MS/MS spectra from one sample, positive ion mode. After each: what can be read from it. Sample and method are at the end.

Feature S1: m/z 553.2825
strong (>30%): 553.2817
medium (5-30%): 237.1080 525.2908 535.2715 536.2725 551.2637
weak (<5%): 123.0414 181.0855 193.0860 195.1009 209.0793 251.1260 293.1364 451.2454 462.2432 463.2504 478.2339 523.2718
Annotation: Mass differences fit H2O to 535.2715, CO to 525.2908, CH2O to 523.2718. No formula scored well. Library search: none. It comes off at 463 s.

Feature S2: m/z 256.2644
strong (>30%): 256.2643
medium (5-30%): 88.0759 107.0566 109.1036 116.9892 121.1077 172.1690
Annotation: Best ion formula, uncertain: C16H34NO+. This scan alone may not settle the call. It comes off at 464 s.

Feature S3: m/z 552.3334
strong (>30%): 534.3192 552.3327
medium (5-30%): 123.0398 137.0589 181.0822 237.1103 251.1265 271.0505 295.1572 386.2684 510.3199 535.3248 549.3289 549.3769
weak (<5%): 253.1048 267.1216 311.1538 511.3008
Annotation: Best ion formula, uncertain: C33H46NO6+. This scan alone may not settle the call. It comes off at 311 s.

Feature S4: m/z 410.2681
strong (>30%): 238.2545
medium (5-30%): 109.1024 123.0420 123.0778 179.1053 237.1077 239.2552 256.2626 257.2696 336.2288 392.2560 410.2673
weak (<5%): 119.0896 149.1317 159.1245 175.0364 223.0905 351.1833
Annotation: Probably LPE O-14:1, C19H40NO6P, as [M+H]+. This scan alone may not settle the call. It comes off at 358 s.
Annotated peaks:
  109.1024 = C8H13+
  238.2545 = C16H32N+
  410.2673 = C19H41NO6P+ (precursor)

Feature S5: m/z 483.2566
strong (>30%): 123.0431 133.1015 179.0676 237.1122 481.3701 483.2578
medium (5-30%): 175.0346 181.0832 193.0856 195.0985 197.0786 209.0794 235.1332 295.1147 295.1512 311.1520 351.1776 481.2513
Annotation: By mass alone: 133.1015 C10H13+. No formula scored well. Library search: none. It comes off at 452 s.

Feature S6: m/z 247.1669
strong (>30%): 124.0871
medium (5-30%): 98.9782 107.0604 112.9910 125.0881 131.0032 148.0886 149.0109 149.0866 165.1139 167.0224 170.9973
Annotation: Composition C12H19N6+; not identified further. This scan alone may not settle the call. It comes off at 470 s.
Annotated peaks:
  107.0604 = C6H7N2+
  124.0871 = C6H10N3+
  148.0886 = C8H10N3+
  165.1139 = C8H13N4+

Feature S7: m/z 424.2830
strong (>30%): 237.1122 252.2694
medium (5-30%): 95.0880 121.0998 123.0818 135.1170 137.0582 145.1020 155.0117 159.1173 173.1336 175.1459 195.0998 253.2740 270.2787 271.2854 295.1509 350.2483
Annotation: A weak lead: LPE O-15:1, C20H42NO6P, [M+H]+. It comes off at 376 s.
Annotated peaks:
  123.0818 = C8H11O+
  135.1170 = C10H15+
  145.1020 = C11H13+
  155.0117 = C3H8O5P+
  159.1173 = C12H15+
  173.1336 = C13H17+
  252.2694 = C17H34N+
  350.2483 = C17H37NO4P+

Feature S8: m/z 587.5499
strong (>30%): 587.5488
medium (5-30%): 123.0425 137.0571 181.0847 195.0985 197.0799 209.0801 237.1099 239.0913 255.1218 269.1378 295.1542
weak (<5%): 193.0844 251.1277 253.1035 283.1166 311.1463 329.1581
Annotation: Best ion formula, uncertain: C36H72N2NaO2+. Another ion of the same compound would help confirm this. It comes off at 559 s.

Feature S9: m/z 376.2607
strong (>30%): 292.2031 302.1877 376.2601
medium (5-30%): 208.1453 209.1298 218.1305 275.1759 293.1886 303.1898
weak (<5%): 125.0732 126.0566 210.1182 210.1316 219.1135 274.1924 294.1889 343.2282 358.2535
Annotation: [M+H]+ of C21H33N3O3, probably CC(C)(C)C(=O)Nc1cc(NC(=O)C(C)(C)C)cc(NC(=O)C(C)(C)C)c1. It comes off at 332 s.
Annotated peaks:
  126.0566 = C6H8NO2+
  208.1453 = C11H18N3O+
  209.1298 = C11H17N2O2+
  218.1305 = C12H16N3O+
  219.1135 = C12H15N2O2+
  274.1924 = C16H24N3O+
  275.1759 = C16H23N2O2+ (*c1cc(NC(=O)C(C)(C)C)cc(NC(=O)C(C)(C)C)c1)
  292.2031 = C16H26N3O2+ (*Nc1cc(NC(=O)C(C)(C)C)cc(NC(=O)C(C)(C)C)c1)
  293.1886 = C16H25N2O3+
  294.1889 = C20H24NO+
  302.1877 = C17H24N3O2+
  358.2535 = C21H32N3O2+
  376.2601 = C21H34N3O3+ (precursor)
Structure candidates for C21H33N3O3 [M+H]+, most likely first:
  CC(C)(C)C(=O)Nc1cc(NC(=O)C(C)(C)C)cc(NC(=O)C(C)(C)C)c1: 0.71
  none of these: 0.29

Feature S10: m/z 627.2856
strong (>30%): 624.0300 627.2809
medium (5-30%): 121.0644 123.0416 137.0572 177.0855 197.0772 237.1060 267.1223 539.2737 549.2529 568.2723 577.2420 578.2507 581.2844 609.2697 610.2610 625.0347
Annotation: Mass differences fit NH3 to 610.2610, CH2O2 to 581.2844. No formula scored well. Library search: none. It comes off at 381 s.

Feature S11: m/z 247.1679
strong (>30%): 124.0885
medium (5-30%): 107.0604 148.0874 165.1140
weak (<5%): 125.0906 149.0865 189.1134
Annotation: Best ion formula, uncertain: C12H19N6+. It comes off at 534 s.
Annotated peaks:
  107.0604 = C6H7N2+
  124.0885 = C6H10N3+
  148.0874 = C8H10N3+
  165.1140 = C8H13N4+

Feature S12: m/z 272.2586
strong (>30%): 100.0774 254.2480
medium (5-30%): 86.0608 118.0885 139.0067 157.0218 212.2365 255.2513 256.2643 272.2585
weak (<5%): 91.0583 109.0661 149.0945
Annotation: Ion C16H34NO2+, likely [M+H]+ of C16H33NO2; structure open. It comes off at 322 s.
Annotated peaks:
  86.0608 = C4H8NO+
  100.0774 = C5H10NO+
  254.2480 = C16H32NO+
  272.2585 = C16H34NO2+ (precursor)
Structure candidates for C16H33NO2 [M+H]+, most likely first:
  CCCCCCCCCCCCN1CCOC(O)C1 (in silico): 0.11
  none of these: 0.89

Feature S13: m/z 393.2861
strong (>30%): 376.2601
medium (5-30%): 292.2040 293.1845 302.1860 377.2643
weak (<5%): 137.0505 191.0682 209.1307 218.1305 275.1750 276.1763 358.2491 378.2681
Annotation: [M+NH4]+ of C21H33N3O3; best candidate, uncertain: CC(C)(C)C(=O)Nc1cc(NC(=O)C(C)(C)C)cc(NC(=O)C(C)(C)C)c1. Likely class: Benzene and substituted derivatives. It comes off at 332 s.
Annotated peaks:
  292.2040 = C16H26N3O2+
  358.2491 = C21H32N3O2+
  376.2601 = C21H34N3O3+
Structure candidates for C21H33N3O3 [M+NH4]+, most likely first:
  CC(C)(C)C(=O)Nc1cc(NC(=O)C(C)(C)C)cc(NC(=O)C(C)(C)C)c1: 0.67
  N-[3,5-bis(2-methylbutanoylamino)phenyl]-2-methylbutanamide, CCC(C)C(=O)Nc1cc(NC(=O)C(C)CC)cc(NC(=O)C(C)CC)c1: 0.05
  none of these: 0.28

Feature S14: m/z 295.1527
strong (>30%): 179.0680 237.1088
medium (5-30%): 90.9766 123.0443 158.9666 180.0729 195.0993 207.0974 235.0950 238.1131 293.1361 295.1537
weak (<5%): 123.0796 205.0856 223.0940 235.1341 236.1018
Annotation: Best ion formula, uncertain: C14H24NaO5+. It comes off at 569 s.
Annotated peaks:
  123.0796 = C6H12NaO+
  179.0680 = C8H12NaO3+
  195.0993 = C9H16NaO3+
  235.0950 = C11H16NaO4+
  235.1341 = C14H19O3+
  295.1537 = C14H24NaO5+ (precursor)
Structure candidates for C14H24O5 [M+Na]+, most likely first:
  1,2-bis[(4S)-2,2-dimethyl-1,3-dioxolan-4-yl]but-3-en-2-ol, C=CC(O)(CC1COC(C)(C)O1)C1COC(C)(C)O1: 0.16
  none of these: 0.84

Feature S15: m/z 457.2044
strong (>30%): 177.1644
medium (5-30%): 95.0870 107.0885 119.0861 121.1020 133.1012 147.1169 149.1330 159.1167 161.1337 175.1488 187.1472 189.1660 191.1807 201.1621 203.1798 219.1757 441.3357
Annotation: By mass alone: 161.1337 C12H17+, 149.1330 C11H17+, 121.1020 C9H13+, 119.0861 C9H11+, 95.0870 C7H11+. Candidate ion formulas, none certain: C20H34NaO10+ 0.13. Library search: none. It comes off at 339 s.

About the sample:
Organism or sample type: Ceratotherium simum simum
Instrument: maXis
Study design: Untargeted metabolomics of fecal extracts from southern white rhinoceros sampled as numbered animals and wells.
Material: feces
Extract: methanol
Method: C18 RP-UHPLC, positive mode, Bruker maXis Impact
Study: SD Zoo - TheWilds - Maxis
